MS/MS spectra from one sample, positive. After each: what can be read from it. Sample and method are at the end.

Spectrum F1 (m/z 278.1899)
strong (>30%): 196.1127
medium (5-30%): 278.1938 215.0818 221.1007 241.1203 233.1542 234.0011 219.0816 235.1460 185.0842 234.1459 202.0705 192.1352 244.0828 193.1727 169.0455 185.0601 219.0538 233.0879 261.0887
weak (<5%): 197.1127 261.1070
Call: Ranked ion formulas (unconfirmed): C20H24N+ (score 0.12, explains 17%). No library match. Elutes at 265 s.

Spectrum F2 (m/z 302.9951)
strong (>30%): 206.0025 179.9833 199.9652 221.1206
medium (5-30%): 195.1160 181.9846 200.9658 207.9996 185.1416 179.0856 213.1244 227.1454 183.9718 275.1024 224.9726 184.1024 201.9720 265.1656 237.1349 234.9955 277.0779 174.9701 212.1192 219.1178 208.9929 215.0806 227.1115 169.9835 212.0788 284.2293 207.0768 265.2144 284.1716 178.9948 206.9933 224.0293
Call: Ion formula probably C10H5FN4NaO3S+. Elutes at 294 s.

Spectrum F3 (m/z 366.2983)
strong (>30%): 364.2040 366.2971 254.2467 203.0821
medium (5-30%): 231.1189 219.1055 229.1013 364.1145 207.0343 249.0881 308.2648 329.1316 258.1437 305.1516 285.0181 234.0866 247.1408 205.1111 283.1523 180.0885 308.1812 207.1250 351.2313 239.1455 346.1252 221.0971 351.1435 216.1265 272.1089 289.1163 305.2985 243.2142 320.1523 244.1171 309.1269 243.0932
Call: Ion formula probably C20H41NNaO3+. This ion alone may not settle the call. Some main peaks are unassigned, so the spectrum may be mixed. Elutes at 373 s.

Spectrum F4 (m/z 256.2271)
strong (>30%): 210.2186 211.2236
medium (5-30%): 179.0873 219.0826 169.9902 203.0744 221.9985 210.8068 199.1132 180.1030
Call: Ion formula probably C15H30NO2+. Elutes at 313 s.

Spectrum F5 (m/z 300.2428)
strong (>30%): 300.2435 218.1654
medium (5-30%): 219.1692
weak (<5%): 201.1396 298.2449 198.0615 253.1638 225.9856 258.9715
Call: Ion formula probably C19H30N3+. Elutes at 316 s.
Possible structures for C19H29N3 [M+H]+ (probability): 1,2-dicyclohexyl-3-phenylguanidine, c1ccc(NC(=NC2CCCCC2)NC2CCCCC2)cc1 (16%); none of these (84%)
Fragment ions: 218.1654: C13H20N3+ loss of C6H10; 300.2435: C19H30N3+ precursor

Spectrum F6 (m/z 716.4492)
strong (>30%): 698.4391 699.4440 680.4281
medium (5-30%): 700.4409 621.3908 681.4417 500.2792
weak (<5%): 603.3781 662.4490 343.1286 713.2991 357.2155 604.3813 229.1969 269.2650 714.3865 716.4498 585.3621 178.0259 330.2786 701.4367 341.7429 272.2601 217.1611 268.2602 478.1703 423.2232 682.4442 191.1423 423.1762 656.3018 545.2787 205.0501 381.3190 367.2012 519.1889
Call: Losses from the precursor: H2O to 698.4391, 2 H2O to 680.4281. Formula: undetermined. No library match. Elutes at 360 s.

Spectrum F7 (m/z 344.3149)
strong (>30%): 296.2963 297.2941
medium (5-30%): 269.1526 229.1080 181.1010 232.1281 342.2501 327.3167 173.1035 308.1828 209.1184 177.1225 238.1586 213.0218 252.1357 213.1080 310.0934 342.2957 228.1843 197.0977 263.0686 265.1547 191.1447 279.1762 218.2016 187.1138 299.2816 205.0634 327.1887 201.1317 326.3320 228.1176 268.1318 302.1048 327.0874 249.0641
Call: Ion formula probably C20H42NO3+. Some main peaks are unassigned, so the spectrum may be mixed. Elutes at 378 s.

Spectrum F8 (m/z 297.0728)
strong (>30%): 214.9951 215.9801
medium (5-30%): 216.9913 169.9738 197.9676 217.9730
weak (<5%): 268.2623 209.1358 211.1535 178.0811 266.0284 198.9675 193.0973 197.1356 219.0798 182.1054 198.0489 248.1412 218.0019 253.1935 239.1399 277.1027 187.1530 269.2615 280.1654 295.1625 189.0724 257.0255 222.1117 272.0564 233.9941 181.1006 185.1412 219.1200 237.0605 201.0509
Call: Ranked ion formulas (unconfirmed): C13H17N2O2S2+ (score 0.17, explains 51%). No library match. Elutes at 354 s.

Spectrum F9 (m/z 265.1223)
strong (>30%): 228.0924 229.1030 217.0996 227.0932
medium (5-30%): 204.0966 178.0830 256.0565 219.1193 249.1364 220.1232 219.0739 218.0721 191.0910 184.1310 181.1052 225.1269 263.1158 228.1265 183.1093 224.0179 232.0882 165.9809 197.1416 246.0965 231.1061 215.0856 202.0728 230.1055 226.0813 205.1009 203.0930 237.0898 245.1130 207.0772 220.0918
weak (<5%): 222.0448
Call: Ion formula probably C18H17O2+. Elutes at 372 s.

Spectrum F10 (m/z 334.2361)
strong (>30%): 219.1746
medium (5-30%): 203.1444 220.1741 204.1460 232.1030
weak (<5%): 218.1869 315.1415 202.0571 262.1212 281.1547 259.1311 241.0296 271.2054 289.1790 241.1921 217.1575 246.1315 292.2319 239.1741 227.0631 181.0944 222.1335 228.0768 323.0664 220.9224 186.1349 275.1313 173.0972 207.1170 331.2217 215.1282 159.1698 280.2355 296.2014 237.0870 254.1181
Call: Ion formula probably C20H32NO3+. This scan alone may not settle the call. Elutes at 272 s.
Fragment ions: 219.1746: C15H23O+

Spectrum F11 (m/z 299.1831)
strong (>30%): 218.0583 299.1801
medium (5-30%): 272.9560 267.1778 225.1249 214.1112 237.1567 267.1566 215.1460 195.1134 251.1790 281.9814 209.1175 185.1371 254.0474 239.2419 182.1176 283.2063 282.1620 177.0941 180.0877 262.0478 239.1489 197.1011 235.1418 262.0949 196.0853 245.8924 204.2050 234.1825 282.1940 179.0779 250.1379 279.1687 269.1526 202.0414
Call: Losses from the precursor: CH4O to 267.1566, CH4S to 251.1790. Formula: undetermined. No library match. Elutes at 312 s.

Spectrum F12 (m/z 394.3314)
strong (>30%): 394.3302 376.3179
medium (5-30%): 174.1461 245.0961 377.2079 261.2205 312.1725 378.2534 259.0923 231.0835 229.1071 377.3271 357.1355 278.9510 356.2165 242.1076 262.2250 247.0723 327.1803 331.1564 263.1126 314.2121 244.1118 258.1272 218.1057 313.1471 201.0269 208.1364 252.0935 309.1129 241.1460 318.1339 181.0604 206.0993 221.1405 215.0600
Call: Ion formula probably C24H44NO3+. Elutes at 360 s.

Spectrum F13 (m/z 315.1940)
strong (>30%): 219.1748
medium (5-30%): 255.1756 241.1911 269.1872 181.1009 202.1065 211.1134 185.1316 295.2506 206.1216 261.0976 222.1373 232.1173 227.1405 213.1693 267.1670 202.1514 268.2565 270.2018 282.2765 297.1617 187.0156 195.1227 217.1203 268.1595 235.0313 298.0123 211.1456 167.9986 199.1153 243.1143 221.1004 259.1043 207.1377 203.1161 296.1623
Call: Ion formula probably C20H27O3+. The call may need more than this one scan. Some main peaks are unassigned, so the spectrum may be mixed. Elutes at 344 s.

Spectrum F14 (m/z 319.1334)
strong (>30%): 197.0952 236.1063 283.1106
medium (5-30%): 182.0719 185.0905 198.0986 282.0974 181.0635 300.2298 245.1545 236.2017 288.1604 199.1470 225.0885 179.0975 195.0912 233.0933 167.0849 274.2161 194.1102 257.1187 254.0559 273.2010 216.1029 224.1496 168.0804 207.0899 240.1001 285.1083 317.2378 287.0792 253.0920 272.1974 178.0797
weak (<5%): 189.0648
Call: The ion is C21H19O3+. This scan alone may not settle the call. Elutes at 278 s.

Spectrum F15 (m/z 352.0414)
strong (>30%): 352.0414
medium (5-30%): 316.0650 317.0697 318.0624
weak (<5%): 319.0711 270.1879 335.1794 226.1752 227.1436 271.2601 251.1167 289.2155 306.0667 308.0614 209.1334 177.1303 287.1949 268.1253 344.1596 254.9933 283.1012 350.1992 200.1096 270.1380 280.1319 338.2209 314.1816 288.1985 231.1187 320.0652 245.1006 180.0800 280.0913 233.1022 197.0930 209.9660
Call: Ion formula probably C19H12Cl2N3+. This scan alone may not settle the call. Elutes at 304 s.

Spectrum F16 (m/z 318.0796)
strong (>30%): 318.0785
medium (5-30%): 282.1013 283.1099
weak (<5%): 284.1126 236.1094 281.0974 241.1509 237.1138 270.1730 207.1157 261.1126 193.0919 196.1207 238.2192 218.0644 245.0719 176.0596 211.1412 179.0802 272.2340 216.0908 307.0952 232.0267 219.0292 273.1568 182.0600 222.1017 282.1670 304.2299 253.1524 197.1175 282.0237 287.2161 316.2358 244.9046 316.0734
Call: Ion formula probably C19H13ClN3+. Elutes at 276 s.
Fragment ions: 282.1013: C19H12N3+ loss of HCl; 283.1099: C19H13N3+•; 318.0785: C19H13ClN3+ precursor

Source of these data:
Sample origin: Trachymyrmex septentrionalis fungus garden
Instrument: maXis
Sample: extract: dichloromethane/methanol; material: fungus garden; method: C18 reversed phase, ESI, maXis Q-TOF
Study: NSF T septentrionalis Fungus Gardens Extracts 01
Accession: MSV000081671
